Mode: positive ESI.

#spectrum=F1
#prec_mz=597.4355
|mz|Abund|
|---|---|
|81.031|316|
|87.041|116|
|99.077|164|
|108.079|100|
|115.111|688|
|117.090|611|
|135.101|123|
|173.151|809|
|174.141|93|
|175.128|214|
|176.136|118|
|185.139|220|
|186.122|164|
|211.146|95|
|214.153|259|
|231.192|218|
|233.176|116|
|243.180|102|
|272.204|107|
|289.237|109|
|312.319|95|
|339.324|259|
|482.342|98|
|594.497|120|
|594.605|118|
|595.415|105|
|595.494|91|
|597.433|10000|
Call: Fragments with one fitting formula: 135.101 C6H15O3+, 115.111 C7H15O+, 108.079 C7H10N+. RT 8.7 min.

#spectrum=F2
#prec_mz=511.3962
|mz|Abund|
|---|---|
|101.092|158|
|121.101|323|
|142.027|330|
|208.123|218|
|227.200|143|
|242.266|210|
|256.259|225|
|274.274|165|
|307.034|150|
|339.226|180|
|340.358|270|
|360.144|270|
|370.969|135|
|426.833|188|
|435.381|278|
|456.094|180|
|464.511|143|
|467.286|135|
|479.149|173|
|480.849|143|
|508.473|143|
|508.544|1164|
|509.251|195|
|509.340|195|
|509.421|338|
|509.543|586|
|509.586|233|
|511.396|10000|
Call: Best ion formula, uncertain: C28H56NaO6+. A better scan would help confirm this. RT 8.7 min.

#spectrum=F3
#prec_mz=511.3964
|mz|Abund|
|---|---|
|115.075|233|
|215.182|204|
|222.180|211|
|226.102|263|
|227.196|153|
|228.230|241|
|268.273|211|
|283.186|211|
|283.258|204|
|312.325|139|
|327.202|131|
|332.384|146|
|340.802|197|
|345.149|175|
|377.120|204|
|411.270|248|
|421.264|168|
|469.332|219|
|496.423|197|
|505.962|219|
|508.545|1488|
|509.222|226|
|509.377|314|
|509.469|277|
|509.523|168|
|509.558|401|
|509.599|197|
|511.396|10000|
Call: Best ion formula, uncertain: C28H56NaO6+. A better scan would help confirm this. RT 8.7 min.

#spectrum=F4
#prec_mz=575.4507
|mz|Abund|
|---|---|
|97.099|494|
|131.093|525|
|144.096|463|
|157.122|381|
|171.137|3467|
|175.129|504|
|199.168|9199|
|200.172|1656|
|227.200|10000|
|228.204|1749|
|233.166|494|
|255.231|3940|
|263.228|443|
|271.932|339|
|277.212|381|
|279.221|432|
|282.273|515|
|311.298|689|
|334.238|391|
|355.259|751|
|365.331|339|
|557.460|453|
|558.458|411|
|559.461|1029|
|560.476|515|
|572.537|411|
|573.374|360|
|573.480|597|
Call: Best ion formula, uncertain: C32H63O8+. A better scan would help confirm this. (p = 0.82). RT 8.7 min.
Peak assignments: 255.231 C16H31O2+; 227.200 C14H27O2+; 199.168 C12H23O2+; 171.137 C10H19O2+

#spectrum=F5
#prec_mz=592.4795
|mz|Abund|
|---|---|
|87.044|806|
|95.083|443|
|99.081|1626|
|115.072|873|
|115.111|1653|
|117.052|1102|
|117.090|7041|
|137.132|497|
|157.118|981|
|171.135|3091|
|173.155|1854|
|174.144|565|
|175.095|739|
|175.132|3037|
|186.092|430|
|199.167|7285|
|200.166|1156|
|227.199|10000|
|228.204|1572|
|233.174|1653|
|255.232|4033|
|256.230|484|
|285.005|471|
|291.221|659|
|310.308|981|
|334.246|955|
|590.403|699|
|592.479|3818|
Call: Best ion formula, uncertain: C32H66NO8+. Another ion of the same compound would help confirm this. (p = 0.60). RT 8.7 min.
Peak assignments: 592.479 C32H66NO8+ (precursor); 310.308 C20H40NO+; 233.174 C12H25O4+; 227.199 C14H27O2+; 199.167 C12H23O2+; 175.132 C9H19O3+; 175.095 C8H15O4+; 137.132 C10H17+; 117.090 C6H13O2+; 115.111 C7H15O+; 87.044 C4H7O2+

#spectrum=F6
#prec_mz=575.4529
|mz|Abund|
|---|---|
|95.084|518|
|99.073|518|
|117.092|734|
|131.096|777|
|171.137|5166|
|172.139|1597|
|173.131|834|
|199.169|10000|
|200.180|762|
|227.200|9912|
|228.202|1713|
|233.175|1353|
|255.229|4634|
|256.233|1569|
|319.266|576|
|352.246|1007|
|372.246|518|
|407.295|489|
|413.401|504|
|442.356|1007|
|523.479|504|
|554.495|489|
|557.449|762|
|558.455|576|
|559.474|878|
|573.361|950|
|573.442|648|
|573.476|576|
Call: The ion is C32H63O8+. A better scan would help confirm this. (p = 0.92). RT 8.7 min.
Peak assignments: 407.295 C21H43O7+; 255.229 C16H31O2+; 199.169 C12H23O2+; 173.131 C13H17+; 171.137 C10H19O2+; 95.084 C7H11+
Candidates for C32H62O8 [M+H]+, with the chance of each: CCCCCCCCCCCC(=O)OCCOCCOCCOCCOCCOC(=O)CCCCCCCCC, p=10%; other, p=90%

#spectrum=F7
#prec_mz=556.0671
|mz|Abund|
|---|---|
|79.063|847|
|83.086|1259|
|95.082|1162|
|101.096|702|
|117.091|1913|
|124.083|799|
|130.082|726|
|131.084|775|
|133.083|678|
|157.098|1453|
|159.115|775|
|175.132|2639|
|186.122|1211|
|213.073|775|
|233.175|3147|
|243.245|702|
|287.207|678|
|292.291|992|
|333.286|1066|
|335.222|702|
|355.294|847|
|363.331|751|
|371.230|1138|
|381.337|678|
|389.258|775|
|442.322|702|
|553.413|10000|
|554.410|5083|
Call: Fragments with one fitting formula: 159.115 C12H15+, 117.091 C6H13O2+, 101.096 C6H13O+, 83.086 C6H11+. RT 8.7 min.

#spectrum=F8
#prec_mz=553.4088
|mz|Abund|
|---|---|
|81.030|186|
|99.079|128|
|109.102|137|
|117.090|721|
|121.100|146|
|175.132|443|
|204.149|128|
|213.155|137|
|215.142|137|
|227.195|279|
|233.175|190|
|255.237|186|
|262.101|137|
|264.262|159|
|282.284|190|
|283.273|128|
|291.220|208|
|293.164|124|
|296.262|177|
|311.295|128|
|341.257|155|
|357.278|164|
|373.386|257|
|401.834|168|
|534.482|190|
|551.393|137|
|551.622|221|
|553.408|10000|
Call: Fragments with one fitting formula: 121.100 C9H13+. RT 8.7 min.

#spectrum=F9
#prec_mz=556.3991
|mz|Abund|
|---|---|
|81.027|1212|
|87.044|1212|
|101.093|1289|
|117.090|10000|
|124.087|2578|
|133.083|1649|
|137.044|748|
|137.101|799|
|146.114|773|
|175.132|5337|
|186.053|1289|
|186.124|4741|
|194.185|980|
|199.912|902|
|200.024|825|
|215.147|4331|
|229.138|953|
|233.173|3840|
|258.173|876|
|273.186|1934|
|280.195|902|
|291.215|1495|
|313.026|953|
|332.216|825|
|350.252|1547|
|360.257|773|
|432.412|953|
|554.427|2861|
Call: Best ion formula, uncertain: C34H54NO5+. A better scan would help confirm this. (p = 0.78). RT 8.8 min.
Peak assignments: 291.215 C15H31O5+; 233.173 C12H25O4+; 186.053 C11H8NO2+; 175.132 C9H19O3+; 137.044 C4H9O5+; 117.090 C6H13O2+; 87.044 C4H7O2+

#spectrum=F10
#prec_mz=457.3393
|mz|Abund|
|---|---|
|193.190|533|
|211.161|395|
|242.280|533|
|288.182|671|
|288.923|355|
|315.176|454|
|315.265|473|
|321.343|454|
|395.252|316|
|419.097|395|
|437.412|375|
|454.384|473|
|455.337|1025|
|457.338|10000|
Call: Best ion formula, uncertain: C28H45N2O3+. A better scan would help confirm this. RT 8.8 min.

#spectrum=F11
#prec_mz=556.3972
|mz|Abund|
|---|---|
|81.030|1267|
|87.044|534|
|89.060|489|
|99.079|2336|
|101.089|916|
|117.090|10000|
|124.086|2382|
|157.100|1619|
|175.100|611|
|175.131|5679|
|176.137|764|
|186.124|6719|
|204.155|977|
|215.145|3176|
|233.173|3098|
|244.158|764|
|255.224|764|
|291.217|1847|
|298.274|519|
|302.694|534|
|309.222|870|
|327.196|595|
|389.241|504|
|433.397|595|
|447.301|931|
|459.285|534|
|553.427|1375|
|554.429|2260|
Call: Best ion formula, uncertain: C34H54NO5+. A better scan would help confirm this. (p = 0.77). RT 8.8 min.
Peak assignments: 291.217 C18H29NO2+•; 233.173 C12H25O4+; 175.131 C9H19O3+; 157.100 C12H13+; 117.090 C6H13O2+; 99.079 C6H11O+; 87.044 C4H7O2+

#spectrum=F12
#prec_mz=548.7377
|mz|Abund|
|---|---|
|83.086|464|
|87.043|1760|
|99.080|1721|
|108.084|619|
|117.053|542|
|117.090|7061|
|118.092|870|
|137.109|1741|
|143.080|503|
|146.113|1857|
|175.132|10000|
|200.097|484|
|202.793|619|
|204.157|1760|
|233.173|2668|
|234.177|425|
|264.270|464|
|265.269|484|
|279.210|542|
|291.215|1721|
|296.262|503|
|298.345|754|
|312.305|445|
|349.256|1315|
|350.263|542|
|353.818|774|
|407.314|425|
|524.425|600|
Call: Fragments with one fitting formula: 143.080 C6H11N2O2+, 99.080 C6H11O+, 87.043 C4H7O2+. RT 8.8 min.

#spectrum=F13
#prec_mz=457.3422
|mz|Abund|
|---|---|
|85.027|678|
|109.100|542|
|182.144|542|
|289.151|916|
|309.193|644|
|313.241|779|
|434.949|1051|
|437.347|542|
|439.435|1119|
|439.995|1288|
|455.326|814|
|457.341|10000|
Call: Best ion formula, uncertain: C28H45N2O3+. A better scan would help confirm this. RT 8.8 min.

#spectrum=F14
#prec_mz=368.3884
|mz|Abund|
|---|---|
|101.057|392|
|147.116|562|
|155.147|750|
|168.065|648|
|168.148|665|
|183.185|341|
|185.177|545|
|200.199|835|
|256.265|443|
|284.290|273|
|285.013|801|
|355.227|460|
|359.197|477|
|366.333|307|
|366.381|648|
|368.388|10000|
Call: Best ion formula, uncertain: C24H50NO+. A better scan would help confirm this. RT 8.8 min.

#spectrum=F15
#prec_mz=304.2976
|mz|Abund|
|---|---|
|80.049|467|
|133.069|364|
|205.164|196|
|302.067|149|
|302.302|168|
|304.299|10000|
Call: The ion is C21H38N+. A better scan would help confirm this. RT 8.8 min.

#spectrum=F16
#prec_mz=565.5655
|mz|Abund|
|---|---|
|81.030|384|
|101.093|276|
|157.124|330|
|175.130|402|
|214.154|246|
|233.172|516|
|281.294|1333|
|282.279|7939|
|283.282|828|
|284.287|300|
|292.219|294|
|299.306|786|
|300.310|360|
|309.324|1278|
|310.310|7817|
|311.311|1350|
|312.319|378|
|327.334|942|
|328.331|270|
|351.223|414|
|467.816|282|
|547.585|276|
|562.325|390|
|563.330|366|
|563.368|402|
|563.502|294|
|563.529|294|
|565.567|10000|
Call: Formula candidates: C36H73N2O2+ 0.22. RT 8.9 min.

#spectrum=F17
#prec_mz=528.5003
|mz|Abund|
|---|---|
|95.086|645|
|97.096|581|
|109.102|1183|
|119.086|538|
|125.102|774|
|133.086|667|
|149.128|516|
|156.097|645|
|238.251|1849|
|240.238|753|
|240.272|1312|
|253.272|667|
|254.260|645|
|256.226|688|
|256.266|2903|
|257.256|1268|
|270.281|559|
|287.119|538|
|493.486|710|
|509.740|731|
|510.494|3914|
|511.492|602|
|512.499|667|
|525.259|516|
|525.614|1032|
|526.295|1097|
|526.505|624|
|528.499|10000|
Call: Fragments with one fitting formula: 133.086 C6H13O3+, 119.086 C9H11+. Commonly read as 133.086 (polyethylene glycol unit), though other structures fit. RT 8.9 min.

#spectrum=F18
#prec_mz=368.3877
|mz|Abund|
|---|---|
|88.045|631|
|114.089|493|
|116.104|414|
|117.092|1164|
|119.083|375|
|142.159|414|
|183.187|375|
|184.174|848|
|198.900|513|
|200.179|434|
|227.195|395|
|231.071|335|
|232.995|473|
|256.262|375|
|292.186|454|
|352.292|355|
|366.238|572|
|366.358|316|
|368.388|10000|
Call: The ion is C24H50NO+. A better scan would help confirm this. RT 8.9 min.

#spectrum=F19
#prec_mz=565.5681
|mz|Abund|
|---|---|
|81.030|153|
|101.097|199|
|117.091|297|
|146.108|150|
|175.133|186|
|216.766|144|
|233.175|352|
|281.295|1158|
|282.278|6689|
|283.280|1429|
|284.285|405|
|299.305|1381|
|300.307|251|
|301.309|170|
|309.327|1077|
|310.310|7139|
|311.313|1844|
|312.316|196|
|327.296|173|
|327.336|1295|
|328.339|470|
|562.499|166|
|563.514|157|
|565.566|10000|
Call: [M+H]+ of C36H72N2O2; probably N-[2-(hexadecanoylamino)ethyl]octadecanamide, CCCCCCCCCCCCCCCCCC(=O)NCCNC(=O)CCCCCCCCCCCCCCC or a near isomer. Class: Fatty Acyls. A better scan would help confirm this. (p = 0.74). RT 8.9 min.
Peak assignments: 565.566 C36H73N2O2+ (precursor); 327.336 C20H43N2O+; 310.310 C20H40NO+; 299.305 C18H39N2O+; 282.278 C18H36NO+
Candidates for C36H72N2O2 [M+H]+, with the chance of each: N-[2-(hexadecanoylamino)ethyl]octadecanamide, CCCCCCCCCCCCCCCCCC(=O)NCCNC(=O)CCCCCCCCCCCCCCC, p=74%; other, p=26%

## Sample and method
Organism: Homo sapiens
Mass spectrometer: maXis
Study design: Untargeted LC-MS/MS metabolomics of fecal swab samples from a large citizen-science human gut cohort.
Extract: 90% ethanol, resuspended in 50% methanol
Clinical group: unhealthy (not otherwise specified)
Material: feces
Data set: AmericanGut3K dataset
Repository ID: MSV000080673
